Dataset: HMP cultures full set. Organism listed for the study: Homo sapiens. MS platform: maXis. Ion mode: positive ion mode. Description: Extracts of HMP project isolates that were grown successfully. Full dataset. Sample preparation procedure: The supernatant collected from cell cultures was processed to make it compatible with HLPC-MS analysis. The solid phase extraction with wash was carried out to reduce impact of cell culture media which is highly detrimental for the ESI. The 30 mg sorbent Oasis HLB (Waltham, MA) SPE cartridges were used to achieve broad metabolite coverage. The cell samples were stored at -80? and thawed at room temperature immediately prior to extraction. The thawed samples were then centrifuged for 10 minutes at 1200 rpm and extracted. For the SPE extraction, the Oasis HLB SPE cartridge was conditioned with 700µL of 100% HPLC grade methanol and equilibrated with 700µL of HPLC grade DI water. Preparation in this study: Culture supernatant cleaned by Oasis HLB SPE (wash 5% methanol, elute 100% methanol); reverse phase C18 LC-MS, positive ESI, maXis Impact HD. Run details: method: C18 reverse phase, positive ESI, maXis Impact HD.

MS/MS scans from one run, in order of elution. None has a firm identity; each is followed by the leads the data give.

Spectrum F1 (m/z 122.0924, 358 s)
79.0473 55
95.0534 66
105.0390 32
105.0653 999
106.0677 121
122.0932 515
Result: Mass differences fit NH3 to 105.0653. Candidate ion formulas, none certain: C3H12N3O2+ (score 0.73, explains 50%). If right, neutral C3H11N3O2, [M+H]+. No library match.

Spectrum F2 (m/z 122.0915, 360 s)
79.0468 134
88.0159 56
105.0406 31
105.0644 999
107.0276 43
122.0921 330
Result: Mass differences fit NH3 to 105.0644. Fragments with one fitting formula: 105.0644 C3H9N2O2+. Candidate ion formulas, none certain: C3H12N3O2+ (score 0.70, explains 50%). If right, neutral C3H11N3O2, [M+H]+. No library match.

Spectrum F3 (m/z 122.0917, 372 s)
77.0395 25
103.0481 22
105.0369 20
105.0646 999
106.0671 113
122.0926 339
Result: Mass differences fit NH3 to 105.0646. Fragments with one fitting formula: 105.0646 C3H9N2O2+. Candidate ion formulas, none certain: C3H12N3O2+ (score 0.74, explains 56%). If right, neutral C3H11N3O2, [M+H]+. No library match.

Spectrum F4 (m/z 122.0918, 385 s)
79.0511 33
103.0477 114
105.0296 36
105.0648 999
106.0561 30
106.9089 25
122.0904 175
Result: Mass differences fit NH3 to 105.0648. Tentative composition C3H12N3O2+. A better scan would help confirm this.

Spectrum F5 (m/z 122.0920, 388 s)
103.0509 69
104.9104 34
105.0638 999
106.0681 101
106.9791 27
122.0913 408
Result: Tentative composition C3H12N3O2+. A better scan would help confirm this.

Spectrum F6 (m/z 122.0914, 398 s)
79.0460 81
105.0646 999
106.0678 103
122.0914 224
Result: Mass differences fit NH3 to 105.0646. Tentative composition C3H12N3O2+. A better scan would help confirm this.

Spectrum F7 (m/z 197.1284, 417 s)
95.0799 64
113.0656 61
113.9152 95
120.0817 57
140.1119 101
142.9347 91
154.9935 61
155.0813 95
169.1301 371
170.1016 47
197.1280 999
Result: Mass differences fit C3H6 to 155.0813. C10H17N2O2+; most likely C10H16N2O2 as [M+H]+. No structure assigned.

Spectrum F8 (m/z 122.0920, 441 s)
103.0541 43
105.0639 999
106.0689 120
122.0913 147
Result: Tentative composition C3H12N3O2+. A better scan would help confirm this.

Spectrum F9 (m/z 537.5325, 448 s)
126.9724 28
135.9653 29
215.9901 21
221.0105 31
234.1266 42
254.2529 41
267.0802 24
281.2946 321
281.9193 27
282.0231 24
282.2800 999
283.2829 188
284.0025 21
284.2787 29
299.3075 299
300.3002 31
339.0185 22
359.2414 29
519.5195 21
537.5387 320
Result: [M+H]+ of C34H68N2O2; a weak lead is N-[2-(hexadecanoylamino)ethyl]hexadecanamide, CCCCCCCCCCCCCCCC(=O)NCCNC(=O)CCCCCCCCCCCCCCC or something close to it. A better scan would help confirm this.
Candidates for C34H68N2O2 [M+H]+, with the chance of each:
- 0.55 N-[2-(hexadecanoylamino)ethyl]hexadecanamide, CCCCCCCCCCCCCCCC(=O)NCCNC(=O)CCCCCCCCCCCCCCC
- 0.45 none of these

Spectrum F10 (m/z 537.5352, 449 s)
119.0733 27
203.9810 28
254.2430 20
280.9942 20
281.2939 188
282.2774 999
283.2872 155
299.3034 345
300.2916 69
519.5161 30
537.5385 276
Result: Peaks explained: 299.3034 C18H39N2O+, 282.2774 C18H36NO+, 281.2939 C18H37N2+. [M+H]+ of C34H68N2O2; a weak lead is N-[2-(hexadecanoylamino)ethyl]hexadecanamide, CCCCCCCCCCCCCCCC(=O)NCCNC(=O)CCCCCCCCCCCCCCC or something close to it.
Candidates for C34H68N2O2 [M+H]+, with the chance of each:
- 0.66 N-[2-(hexadecanoylamino)ethyl]hexadecanamide, CCCCCCCCCCCCCCCC(=O)NCCNC(=O)CCCCCCCCCCCCCCC
- 0.34 none of these

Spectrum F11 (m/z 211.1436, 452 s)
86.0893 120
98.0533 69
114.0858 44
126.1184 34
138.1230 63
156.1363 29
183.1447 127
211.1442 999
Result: C11H19N2O2+; most likely C11H18N2O2 as [M+H]+. No structure assigned.

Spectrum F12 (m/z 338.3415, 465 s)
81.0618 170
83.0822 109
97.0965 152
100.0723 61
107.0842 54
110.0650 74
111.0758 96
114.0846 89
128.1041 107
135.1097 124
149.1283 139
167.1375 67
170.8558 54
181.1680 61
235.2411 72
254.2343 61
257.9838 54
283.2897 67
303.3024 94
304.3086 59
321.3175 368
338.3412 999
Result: Mass differences fit H2O + NH3 to 303.3024. Assigned ions: 303.3024 C22H39+, 235.2411 C17H31+, 107.0842 C8H11+. Composition C22H44NO+; not identified further.

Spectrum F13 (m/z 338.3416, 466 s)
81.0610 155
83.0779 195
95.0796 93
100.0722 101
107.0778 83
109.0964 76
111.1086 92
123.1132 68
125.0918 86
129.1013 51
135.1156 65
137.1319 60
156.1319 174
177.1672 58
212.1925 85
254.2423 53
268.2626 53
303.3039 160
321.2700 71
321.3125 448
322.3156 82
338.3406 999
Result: Mass differences fit NH3 to 321.3125, H2O + NH3 to 303.3039. Fragments: 321.3125 C22H41O+, 303.3039 C22H39+, 137.1319 C10H17+, 135.1156 C10H15+. Tentative composition C22H44NO+.

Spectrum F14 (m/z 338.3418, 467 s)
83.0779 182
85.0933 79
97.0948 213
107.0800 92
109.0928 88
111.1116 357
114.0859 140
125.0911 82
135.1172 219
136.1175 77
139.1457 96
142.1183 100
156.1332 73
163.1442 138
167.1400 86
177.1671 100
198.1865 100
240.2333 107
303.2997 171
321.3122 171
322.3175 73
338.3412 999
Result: Assigned ions: 321.3122 C22H41O+, 240.2333 C15H30NO+, 135.1172 C10H15+. Tentative composition C22H44NO+.

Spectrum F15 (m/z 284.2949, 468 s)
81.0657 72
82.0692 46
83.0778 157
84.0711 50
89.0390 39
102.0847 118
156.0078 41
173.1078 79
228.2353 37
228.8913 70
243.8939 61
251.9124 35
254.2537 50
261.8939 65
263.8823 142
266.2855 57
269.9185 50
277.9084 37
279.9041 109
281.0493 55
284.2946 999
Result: Composition C18H38NO+; not identified further.
